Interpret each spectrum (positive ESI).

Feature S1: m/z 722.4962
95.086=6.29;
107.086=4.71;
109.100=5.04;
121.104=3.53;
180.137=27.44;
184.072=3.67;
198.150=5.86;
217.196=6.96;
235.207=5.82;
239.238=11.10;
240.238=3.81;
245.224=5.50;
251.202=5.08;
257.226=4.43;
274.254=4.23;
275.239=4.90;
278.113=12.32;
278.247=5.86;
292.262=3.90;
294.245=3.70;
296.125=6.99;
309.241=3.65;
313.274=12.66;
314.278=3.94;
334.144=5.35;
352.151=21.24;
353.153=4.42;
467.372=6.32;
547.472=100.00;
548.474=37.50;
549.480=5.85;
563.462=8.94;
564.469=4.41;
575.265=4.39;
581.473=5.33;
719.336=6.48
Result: A weak lead: PS 31:0, C37H72NO10P, [M+H]+. A better scan would help confirm this. Estimated probability 0.69. It comes off at 479 s.
Peaks: 547.472 = C35H63O4+ | 467.372 = C28H51O5+ | 352.151 = C14H27NO7P+ | 313.274 = C19H37O3+ | 296.125 = C11H23NO6P+ | 278.247 = C18H32NO+ | 278.113 = C11H21NO5P+ | 257.226 = C19H29+ | 217.196 = C16H25+ | 180.137 = C11H18NO+ | 107.086 = C8H11+ | 95.086 = C7H11+

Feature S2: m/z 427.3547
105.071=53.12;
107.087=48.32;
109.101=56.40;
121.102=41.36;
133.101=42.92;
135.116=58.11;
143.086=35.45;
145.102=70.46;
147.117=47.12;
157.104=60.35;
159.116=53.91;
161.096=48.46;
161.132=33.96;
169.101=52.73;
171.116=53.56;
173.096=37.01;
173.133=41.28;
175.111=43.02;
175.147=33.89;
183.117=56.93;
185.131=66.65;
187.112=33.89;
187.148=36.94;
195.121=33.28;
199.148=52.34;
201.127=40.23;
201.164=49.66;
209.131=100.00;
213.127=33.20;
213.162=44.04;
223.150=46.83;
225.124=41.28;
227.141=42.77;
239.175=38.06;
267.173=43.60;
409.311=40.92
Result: Ion formula probably C29H47O2+. A better scan would help confirm this. Estimated probability 0.83. It comes off at 479 s.
Structure candidates for C29H46O2 [M+H]+, most likely first: CC(=O)OC1CCC2(C)C(=CCC3C2CCC2(C)C(C(C)C=CCC(C)C)CCC32)C1 (0.06) | 7-Oxostigmasterol, CCC(C=CC(C)C1CCC2C3C(=O)C=C4CC(O)CCC4(C)C3CCC12C)C(C)C (0.05) | none of these (0.89)
Peaks: 213.127 = C15H17O+ | 201.164 = C15H21+ | 201.127 = C14H17O+ | 199.148 = C15H19+ | 187.148 = C14H19+ | 187.112 = C13H15O+ | 183.117 = C14H15+ | 175.147 = C13H19+ | 175.111 = C12H15O+ | 173.133 = C13H17+ | 173.096 = C12H13O+ | 171.116 = C13H15+ | 169.101 = C13H13+ | 161.132 = C12H17+ | 161.096 = C11H13O+ | 159.116 = C12H15+ | 147.117 = C11H15+ | 145.102 = C11H13+ | 135.116 = C10H15+ | 133.101 = C10H13+ | 121.102 = C9H13+ | 109.101 = C8H13+

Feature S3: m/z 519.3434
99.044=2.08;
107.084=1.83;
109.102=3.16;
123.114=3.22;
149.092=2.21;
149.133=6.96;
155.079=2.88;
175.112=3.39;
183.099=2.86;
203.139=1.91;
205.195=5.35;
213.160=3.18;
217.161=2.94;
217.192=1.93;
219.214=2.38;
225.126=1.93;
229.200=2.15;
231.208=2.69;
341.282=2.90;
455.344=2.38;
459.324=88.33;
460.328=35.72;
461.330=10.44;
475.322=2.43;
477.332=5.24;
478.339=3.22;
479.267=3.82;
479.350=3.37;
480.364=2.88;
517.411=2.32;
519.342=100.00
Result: Ion formula probably C32H48NaO4+. This ion alone may not settle the call. Estimated probability 0.85. It comes off at 482 s.
Peaks: 519.342 = precursor | 477.332 = C30H46NaO3+ (C2H2O lost) | 459.324 = C30H44NaO2+ (C2H4O2 lost) | 205.195 = C15H25+ | 149.133 = C11H17+

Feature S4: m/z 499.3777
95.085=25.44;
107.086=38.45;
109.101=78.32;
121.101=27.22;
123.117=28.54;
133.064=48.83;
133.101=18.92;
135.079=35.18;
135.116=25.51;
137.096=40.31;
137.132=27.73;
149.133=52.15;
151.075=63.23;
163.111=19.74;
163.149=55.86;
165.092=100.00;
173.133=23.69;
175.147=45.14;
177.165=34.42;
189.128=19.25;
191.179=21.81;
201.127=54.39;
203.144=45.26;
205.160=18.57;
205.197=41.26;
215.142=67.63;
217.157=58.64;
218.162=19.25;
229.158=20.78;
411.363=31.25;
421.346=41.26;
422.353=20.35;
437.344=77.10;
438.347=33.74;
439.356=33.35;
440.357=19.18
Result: Ion formula C32H51O4+; adduct and structure open. Estimated probability 1.00. It comes off at 483 s.
Peaks: 439.356 = C30H47O2+ (C2H4O2 lost) | 422.353 = C30H46O+• | 421.346 = C30H45O+ (C2H6O3 lost) | 411.363 = C29H47O+ (C3H4O3 lost) | 229.158 = C16H21O+ | 215.142 = C15H19O+ | 203.144 = C14H19O+ | 201.127 = C14H17O+ | 191.179 = C14H23+ | 189.128 = C13H17O+ | 175.147 = C13H19+ | 163.111 = C11H15O+ | 151.075 = C9H11O2+ | 149.133 = C11H17+ | 137.132 = C10H17+ | 137.096 = C9H13O+ | 135.116 = C10H15+ | 133.101 = C10H13+ | 133.064 = C9H9O+ | 123.117 = C9H15+ | 121.101 = C9H13+ | 109.101 = C8H13+ | 107.086 = C8H11+ | 95.085 = C7H11+

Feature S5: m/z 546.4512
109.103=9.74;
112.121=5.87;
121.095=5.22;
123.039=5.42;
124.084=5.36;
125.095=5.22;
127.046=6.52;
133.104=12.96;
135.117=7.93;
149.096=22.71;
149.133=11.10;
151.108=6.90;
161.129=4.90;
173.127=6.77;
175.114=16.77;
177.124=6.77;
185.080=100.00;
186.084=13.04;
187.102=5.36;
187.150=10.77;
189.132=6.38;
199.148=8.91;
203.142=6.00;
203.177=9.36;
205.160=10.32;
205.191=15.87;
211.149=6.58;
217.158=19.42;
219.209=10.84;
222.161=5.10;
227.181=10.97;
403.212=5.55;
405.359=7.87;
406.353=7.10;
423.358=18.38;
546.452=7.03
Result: Ion formula probably C34H60NO4+. Estimated probability 0.84. It comes off at 483 s.
Peaks: 546.452 = precursor | 219.209 = C16H27+ | 217.158 = C15H21O+ | 211.149 = C16H19+ | 203.142 = C14H19O+ | 199.148 = C15H19+ | 185.080 = C9H13O4+ | 149.133 = C11H17+ | 149.096 = C10H13O+ | 135.117 = C10H15+

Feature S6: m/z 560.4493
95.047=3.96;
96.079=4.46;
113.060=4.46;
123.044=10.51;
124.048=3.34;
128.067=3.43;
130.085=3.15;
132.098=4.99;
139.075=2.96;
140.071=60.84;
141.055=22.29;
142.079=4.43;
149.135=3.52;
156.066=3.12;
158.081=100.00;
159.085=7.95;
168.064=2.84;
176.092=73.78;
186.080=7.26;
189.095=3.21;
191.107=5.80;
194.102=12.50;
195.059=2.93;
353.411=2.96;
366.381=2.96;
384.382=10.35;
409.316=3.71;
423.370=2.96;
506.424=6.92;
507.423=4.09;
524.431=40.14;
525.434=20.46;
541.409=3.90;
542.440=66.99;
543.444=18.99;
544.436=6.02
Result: Ion formula probably C31H62NO7+. A better scan would help confirm this. Estimated probability 0.83. It comes off at 485 s.
Peaks: 542.440 = C31H60NO6+ (H2O lost) | 524.431 = C31H58NO5+ (2 H2O lost) | 507.423 = C28H59O7+ (C3H3N lost) | 384.382 = C24H50NO2+ | 194.102 = C7H16NO5+ | 191.107 = C12H15O2+ | 176.092 = C7H14NO4+ | 158.081 = C7H12NO3+ | 141.055 = C7H9O3+ | 140.071 = C7H10NO2+ | 123.044 = C7H7O2+ | 113.060 = C6H9O2+

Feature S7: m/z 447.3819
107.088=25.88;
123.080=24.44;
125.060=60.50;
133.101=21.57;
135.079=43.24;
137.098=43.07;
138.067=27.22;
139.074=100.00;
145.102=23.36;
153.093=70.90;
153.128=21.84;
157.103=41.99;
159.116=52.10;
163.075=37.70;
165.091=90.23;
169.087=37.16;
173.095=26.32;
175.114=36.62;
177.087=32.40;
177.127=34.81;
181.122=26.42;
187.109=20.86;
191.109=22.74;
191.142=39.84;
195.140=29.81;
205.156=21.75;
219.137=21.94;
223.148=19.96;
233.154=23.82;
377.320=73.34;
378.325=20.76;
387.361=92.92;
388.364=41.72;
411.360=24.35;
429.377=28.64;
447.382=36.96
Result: Ion formula probably C29H51O3+. It comes off at 486 s.

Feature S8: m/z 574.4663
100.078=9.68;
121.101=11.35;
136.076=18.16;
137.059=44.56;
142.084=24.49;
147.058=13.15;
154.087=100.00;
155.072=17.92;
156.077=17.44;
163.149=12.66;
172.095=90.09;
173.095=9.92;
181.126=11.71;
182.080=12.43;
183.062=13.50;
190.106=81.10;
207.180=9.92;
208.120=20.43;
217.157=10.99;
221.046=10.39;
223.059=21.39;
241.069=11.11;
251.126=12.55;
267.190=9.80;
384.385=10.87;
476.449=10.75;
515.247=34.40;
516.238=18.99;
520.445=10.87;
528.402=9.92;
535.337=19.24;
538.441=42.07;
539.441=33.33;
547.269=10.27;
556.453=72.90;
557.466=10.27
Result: Low-mass fragments fit 156.077 C6H10N3O2+, 136.076 C8H10NO+, 121.101 C9H13+. It comes off at 486 s.

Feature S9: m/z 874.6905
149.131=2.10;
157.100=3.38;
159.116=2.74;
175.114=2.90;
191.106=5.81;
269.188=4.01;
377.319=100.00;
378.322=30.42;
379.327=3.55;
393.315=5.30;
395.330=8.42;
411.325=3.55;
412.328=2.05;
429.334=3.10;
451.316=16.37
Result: Ion formula probably C56H92NO6+. Estimated probability 0.53. It comes off at 488 s.
Peaks: 395.330 = C28H43O+ | 393.315 = C28H41O+ | 377.319 = C28H41+ | 191.106 = C12H15O2+

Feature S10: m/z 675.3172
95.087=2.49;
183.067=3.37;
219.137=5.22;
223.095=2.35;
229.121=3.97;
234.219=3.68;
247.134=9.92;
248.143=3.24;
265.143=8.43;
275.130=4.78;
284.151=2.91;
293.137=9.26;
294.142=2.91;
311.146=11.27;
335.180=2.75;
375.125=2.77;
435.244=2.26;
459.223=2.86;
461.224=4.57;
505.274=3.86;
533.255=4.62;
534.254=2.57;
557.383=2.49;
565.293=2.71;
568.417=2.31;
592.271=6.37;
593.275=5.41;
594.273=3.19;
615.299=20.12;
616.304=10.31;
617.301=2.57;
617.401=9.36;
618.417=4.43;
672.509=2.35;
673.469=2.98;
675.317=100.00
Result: Ion formula probably C40H43N4O6+. A better scan would help confirm this. Estimated probability 0.70. It comes off at 489 s.
Peaks: 675.317 = precursor | 617.301 = C39H41N2O5+ (CH2N2O lost) | 594.273 = C39H36N3O3+ (CH7NO3 lost) | 593.275 = C35H37N4O5+ (C5H6O lost) | 592.271 = C37H38NO6+ (C3H5N3 lost) | 534.254 = C37H32N3O+ | 533.255 = C33H33N4O3+ | 505.274 = C35H37O3+ | 459.223 = C23H31N4O6+ | 435.244 = C30H31N2O+ | 375.125 = C24H15N4O+ | 335.180 = C26H23+ | 311.146 = C14H21N3O5+• | 293.137 = C16H21O5+ | 284.151 = C17H20N2O2+• | 275.130 = C17H15N4+ | 265.143 = C15H21O4+ | 248.143 = C18H18N+ | 247.134 = C15H19O3+ | 223.095 = C10H13N3O3+• | 219.137 = C14H19O2+ | 183.067 = C10H7N4+

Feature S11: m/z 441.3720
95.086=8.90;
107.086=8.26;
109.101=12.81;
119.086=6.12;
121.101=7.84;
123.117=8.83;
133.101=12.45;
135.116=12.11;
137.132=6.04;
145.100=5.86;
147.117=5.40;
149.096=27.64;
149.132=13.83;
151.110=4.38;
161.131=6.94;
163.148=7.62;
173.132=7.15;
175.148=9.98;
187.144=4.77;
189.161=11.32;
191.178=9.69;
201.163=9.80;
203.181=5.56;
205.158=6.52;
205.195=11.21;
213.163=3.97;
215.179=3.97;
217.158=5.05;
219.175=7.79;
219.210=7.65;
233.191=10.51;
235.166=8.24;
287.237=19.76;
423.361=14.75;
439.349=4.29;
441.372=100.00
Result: Likely 11-oxo-alpha-amyrin, CC1CCC2(C)CCC3(C)C(=CC(=O)C4C5(C)CCC(O)C(C)(C)C5CCC43C)C2C1C (C30H48O2, [M+H]+). Likely class: Prenol lipids. Estimated probability 0.70. It comes off at 491 s.
Structure candidates for C30H48O2 [M+H]+, most likely first: 11-oxo-alpha-amyrin, CC1CCC2(C)CCC3(C)C(=CC(=O)C4C5(C)CCC(O)C(C)(C)C5CCC43C)C2C1C (0.70) | 11-oxo-beta-amyrin, CC1(C)CCC2(C)CCC3(C)C(=CC(=O)C4C5(C)CCC(O)C(C)(C)C5CCC43C)C2C1 (0.16) | none of these (0.14)
Peaks: 441.372 = precursor | 423.361 = C30H47O+ (H2O lost) | 287.237 = C20H31O+ | 233.191 = C16H25O+ | 219.210 = C16H27+ | 219.175 = C15H23O+ | 217.158 = C15H21O+ | 215.179 = C16H23+ | 213.163 = C16H21+ | 205.195 = C15H25+ | 205.158 = C14H21O+ | 201.163 = C15H21+ | 175.148 = C13H19+ | 173.132 = C13H17+ | 163.148 = C12H19+ | 149.132 = C11H17+ | 149.096 = C10H13O+ | 147.117 = C11H15+ | 145.100 = C11H13+ | 137.132 = C10H17+ | 135.116 = C10H15+ | 133.101 = C10H13+ | 123.117 = C9H15+ | 121.101 = C9H13+ | 119.086 = C9H11+ | 109.101 = C8H13+ | 107.086 = C8H11+ | 95.086 = C7H11+

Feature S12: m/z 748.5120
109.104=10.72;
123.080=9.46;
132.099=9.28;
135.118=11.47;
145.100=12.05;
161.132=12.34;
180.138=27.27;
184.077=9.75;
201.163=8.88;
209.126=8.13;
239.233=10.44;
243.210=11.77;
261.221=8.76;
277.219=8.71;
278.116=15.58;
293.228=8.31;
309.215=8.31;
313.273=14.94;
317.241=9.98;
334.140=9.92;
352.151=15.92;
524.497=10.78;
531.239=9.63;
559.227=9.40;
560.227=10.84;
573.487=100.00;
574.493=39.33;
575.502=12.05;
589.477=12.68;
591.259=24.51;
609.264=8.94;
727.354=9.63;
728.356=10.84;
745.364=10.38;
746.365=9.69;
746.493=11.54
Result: Ion C39H75NO10P+, likely [M+H]+ of C39H74NO10P; structure open. A better scan would help confirm this. Estimated probability 0.73. It comes off at 492 s.
Peaks: 575.502 = C37H67O4+ | 573.487 = C37H65O4+ | 352.151 = C14H27NO7P+ | 334.140 = C14H25NO6P+ | 313.273 = C19H37O3+ | 293.228 = C22H29+ | 261.221 = C18H29O+ | 243.210 = C18H27+ | 201.163 = C15H21+ | 184.077 = C12H10NO+ | 180.138 = C11H18NO+ | 161.132 = C12H17+ | 123.080 = C8H11O+

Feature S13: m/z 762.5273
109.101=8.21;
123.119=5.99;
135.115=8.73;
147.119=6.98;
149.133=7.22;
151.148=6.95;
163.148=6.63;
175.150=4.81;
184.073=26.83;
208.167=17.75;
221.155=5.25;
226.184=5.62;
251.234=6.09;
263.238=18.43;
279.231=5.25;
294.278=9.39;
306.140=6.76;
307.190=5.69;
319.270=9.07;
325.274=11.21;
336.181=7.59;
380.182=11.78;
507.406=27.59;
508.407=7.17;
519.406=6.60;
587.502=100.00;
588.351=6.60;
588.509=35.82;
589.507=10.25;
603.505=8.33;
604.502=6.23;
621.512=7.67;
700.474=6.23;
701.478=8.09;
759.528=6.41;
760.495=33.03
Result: Ion formula probably C40H77NO10P+. Estimated probability 0.58. It comes off at 494 s.
Peaks: 701.478 = C38H70O9P+ (C2H7NO lost) | 588.509 = C34H71NO4P+ | 587.502 = C38H67O4+ | 519.406 = C32H55O5+ | 507.406 = C31H55O5+ | 380.182 = C16H31NO7P+ | 336.181 = C18H26NO5+ | 325.274 = C20H37O3+ | 307.190 = C18H27O4+ | 294.278 = C19H36NO+ | 279.231 = C18H31O2+ | 263.238 = C18H31O+ | 184.073 = C5H15NO4P+ | 163.148 = C12H19+ | 151.148 = C11H19+ | 109.101 = C8H13+

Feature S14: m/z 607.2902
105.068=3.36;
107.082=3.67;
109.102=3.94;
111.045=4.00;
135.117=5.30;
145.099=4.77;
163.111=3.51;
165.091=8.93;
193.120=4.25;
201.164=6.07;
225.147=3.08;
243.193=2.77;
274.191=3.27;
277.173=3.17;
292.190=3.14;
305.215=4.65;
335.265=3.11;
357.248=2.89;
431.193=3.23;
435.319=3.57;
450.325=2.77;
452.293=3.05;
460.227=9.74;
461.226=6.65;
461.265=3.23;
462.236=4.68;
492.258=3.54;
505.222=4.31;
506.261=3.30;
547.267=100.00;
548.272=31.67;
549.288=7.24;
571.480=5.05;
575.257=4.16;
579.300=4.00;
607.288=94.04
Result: Ion formula probably C36H39N4O5+. A better scan would help confirm this. Estimated probability 0.82. It comes off at 497 s.
Peaks: 607.288 = precursor | 549.288 = C34H37N4O3+ (C2H2O2 lost) | 547.267 = C34H35N4O3+ (C2H4O2 lost) | 505.222 = C31H29N4O3+ | 462.236 = C27H32N3O4+ | 460.227 = C32H30NO2+ | 201.164 = C15H21+ | 165.091 = C10H13O2+ | 135.117 = C10H15+

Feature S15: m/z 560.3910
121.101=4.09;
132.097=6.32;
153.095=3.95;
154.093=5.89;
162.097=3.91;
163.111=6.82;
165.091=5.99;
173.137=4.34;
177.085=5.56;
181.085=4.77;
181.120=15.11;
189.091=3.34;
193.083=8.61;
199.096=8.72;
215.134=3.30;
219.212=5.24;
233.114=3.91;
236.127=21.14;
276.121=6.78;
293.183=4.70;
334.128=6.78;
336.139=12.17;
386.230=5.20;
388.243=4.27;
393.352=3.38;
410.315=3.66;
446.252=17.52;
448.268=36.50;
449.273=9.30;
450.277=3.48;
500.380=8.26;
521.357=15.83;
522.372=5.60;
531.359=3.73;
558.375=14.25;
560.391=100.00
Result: Ion C31H55NNaO6+, likely [M+Na]+ of C31H55NO6; structure open. A better scan would help confirm this. Estimated probability 0.78. It comes off at 497 s.
Peaks: 560.391 = precursor | 448.268 = C23H39NNaO6+ | 446.252 = C23H37NNaO6+ | 410.315 = C26H43NaO2+• | 393.352 = C29H45+ | 388.243 = C21H35NNaO4+ | 386.230 = C21H33NNaO4+ | 276.121 = C13H19NNaO4+ | 236.127 = C13H18NO3+ | 233.114 = C12H18NaO3+ | 199.096 = C10H15O4+ | 193.083 = C9H14NaO3+ | 189.091 = C12H13O2+ | 181.120 = C9H18NaO2+ | 165.091 = C10H13O2+ | 163.111 = C11H15O+ | 121.101 = C9H13+

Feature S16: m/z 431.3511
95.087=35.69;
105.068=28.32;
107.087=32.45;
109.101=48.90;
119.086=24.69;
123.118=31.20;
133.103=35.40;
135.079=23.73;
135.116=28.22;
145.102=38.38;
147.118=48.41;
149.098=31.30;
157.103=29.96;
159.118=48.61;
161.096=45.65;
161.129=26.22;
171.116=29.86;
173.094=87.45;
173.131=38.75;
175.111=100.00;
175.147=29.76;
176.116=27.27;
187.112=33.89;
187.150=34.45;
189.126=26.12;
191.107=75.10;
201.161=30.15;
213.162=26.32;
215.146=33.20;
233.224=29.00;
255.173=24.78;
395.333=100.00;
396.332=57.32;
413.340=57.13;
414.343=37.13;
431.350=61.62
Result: Ion formula C28H47O3+; adduct and structure open. A better scan would help confirm this. It comes off at 498 s.

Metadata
Species: Atta texana
Instrument: maXis
Material: ant trash material
Extract: dichloromethane-methanol (2:1)
Setting: trash location TT
Method: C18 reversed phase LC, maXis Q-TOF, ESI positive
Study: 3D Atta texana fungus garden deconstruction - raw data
